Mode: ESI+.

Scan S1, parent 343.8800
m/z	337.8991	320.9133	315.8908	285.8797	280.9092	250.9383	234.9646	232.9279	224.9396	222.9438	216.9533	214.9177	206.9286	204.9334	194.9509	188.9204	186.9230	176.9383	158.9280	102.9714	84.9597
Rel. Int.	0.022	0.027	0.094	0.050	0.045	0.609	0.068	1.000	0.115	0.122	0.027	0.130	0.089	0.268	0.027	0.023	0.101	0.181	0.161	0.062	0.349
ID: Reads as inorganic or metal-containing ion. Confidence 0.80. Observed at 12 s.

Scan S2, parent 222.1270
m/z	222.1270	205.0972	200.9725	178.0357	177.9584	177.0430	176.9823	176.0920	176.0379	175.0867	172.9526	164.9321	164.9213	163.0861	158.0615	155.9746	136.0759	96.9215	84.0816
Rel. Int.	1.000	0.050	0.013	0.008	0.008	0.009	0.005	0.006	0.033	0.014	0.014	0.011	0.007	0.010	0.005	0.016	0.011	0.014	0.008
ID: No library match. No formula scored well. Small ions: 84.0816 C5H10N+. Observed at 26 s.

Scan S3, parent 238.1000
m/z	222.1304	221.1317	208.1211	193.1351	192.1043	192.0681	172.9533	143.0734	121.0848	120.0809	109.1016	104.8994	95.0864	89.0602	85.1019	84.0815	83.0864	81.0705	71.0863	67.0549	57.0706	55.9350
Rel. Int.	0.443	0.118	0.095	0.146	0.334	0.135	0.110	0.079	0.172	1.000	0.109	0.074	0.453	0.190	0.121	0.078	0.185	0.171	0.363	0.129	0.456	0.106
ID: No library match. Formula candidates: C13H17ClNO+ (55% of fragment height). Small ions: 120.0809 C8H10N+, 109.1016 C8H13+, 95.0864 C7H11+, 85.1019 C6H13+, 84.0815 C5H10N+, 83.0864 C6H11+, 81.0705 C6H9+, 71.0863 C5H11+, 67.0549 C5H7+, 57.0706 C4H9+. Observed at 31 s.

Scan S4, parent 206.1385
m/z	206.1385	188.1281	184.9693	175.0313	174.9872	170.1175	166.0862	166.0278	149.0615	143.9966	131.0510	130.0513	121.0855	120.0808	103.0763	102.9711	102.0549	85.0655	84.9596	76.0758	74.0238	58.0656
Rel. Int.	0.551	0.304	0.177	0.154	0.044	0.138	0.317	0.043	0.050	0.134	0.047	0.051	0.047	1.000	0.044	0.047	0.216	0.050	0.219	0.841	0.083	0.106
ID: [M+H]+ of C9H19NO4, probably Dexpanthenol, CC(C)(CO)C(O)C(=O)NCCCO. Confidence 0.71. Observed at 31 s.
Structure candidates for C9H19NO4 [M+H]+, most likely first: 0.71 Dexpanthenol, CC(C)(CO)C(O)C(=O)NCCCO; 0.29 not listed
Peaks: 206.1385 = C9H20NO4+ precursor; 188.1281 = C9H18NO3+ (H2O lost); 170.1175 = C9H16NO2+ (2 H2O lost); 120.0808 = C8H10N+ (CH10O4 lost); 103.0763 = C5H11O2+ (C4H9NO2 lost); 102.0549 = C4H8NO2+ (C5H12O2 lost); 85.0655 = C5H9O+ (C4H11NO3 lost); 76.0758 = C3H10NO+ (C6H10O3 lost); 74.0238 = C2H4NO2+ (C7H16O2 lost); 58.0656 = C3H8N+ (C6H12O4 lost)

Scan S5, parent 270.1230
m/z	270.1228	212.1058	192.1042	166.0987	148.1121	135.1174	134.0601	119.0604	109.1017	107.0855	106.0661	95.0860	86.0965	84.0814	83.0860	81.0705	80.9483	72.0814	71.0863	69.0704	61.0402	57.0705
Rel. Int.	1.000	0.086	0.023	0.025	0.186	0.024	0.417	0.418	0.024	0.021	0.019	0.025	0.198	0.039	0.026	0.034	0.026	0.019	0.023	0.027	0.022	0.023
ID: Likely formula C15H15N3O2 ([M+H]+, ion C15H16N3O2+). Confidence 0.74. Observed at 37 s.
Peaks: 270.1228 = C15H16N3O2+ precursor; 212.1058 = C14H14NO+ (CH2N2O lost); 134.0601 = C8H8NO+ (C7H8N2O lost); 119.0604 = C7H7N2+ (C8H9NO2 lost); 107.0855 = C8H11+ (C7H5N3O2 lost); 106.0661 = C7H8N+ (C8H8N2O2 lost); 95.0860 = C7H11+ (C8H5N3O2 lost); 84.0814 = C5H10N+ (C10H6N2O2 lost); 83.0860 = C6H11+ (C9H5N3O2 lost); 81.0705 = C6H9+ (C9H7N3O2 lost); 72.0814 = C4H10N+ (C11H6N2O2 lost); 71.0863 = C5H11+ (C10H5N3O2 lost); 69.0704 = C5H9+; 57.0705 = C4H9+

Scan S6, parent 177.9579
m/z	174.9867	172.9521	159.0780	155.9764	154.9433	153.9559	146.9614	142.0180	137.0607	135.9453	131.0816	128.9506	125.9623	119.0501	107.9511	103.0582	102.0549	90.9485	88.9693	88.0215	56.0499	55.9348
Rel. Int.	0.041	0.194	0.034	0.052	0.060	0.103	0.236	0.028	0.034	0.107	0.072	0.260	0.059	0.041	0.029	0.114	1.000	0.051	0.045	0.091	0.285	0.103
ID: Reads as inorganic or metal-containing ion. Confidence 0.80. Observed at 37 s.

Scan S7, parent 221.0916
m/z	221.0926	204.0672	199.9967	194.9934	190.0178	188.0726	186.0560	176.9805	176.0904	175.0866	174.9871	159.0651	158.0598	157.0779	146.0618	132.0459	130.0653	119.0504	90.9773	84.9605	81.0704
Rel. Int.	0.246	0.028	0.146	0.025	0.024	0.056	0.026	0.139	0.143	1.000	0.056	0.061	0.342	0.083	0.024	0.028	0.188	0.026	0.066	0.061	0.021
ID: Likely formula C11H12N2O3 ([M+H]+, ion C11H13N2O3+). This scan alone may not settle the call. Confidence 0.83. Observed at 46 s.
Structure candidates for C11H12N2O3 [M+H]+, most likely first: 0.07 Oxindolylalanine, NC(CC1C(=O)Nc2ccccc21)C(=O)O; 0.06 2-hydroxy-tryptophan, NC(Cc1c(O)[nH]c2ccccc12)C(=O)O; 0.87 not listed
Peaks: 221.0926 = C11H13N2O3+ precursor; 175.0866 = C10H11N2O+ (CH2O2 lost); 158.0598 = C10H8NO+ (CH5NO2 lost); 130.0653 = C9H8N+ (C2H5NO3 lost)

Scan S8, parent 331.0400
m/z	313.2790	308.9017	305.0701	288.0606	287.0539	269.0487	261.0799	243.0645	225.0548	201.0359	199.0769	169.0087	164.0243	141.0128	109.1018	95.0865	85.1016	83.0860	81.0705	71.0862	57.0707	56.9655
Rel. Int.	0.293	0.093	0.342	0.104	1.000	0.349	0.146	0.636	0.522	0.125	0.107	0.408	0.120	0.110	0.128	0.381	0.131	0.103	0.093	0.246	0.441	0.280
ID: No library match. No formula scored well. Small ions: 109.1018 C8H13+, 95.0865 C7H11+, 85.1016 C6H13+, 83.0860 C6H11+, 81.0705 C6H9+, 71.0862 C5H11+, 57.0707 C4H9+. Observed at 48 s.

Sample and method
Species: Homo sapiens
Mass spectrometer: Q Exactive
Preparation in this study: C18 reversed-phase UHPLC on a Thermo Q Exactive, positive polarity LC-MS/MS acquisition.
Method: C18 RP-UHPLC, positive mode, Q Exactive
Material: blood plasma
Study: ONR HumanStudy
Accession: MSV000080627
